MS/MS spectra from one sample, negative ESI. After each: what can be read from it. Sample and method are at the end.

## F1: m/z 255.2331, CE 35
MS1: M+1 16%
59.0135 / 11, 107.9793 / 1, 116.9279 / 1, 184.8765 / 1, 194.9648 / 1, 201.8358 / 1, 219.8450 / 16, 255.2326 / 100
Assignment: Composition C16H31O2-; not identified further. May be an in-source fragment. RT 3.6 min.

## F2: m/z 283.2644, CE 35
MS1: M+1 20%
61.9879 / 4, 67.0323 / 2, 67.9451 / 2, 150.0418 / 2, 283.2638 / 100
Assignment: Ion formula probably C18H35O2-. RT 3.6 min.

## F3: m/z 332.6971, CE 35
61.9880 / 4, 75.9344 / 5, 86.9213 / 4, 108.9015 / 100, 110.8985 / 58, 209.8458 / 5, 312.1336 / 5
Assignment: Likely inorganic or metal-containing ion. RT 3.6 min.

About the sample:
Organism: Vibrio cholerae
Acquired on: Thermo Fusion Orbitrap
Study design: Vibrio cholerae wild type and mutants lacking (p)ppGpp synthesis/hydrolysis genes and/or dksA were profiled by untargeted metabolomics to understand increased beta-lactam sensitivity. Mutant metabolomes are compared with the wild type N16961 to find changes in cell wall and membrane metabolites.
Material: bacterial cells
Strain: N16961 background
Method: hilic neg
Run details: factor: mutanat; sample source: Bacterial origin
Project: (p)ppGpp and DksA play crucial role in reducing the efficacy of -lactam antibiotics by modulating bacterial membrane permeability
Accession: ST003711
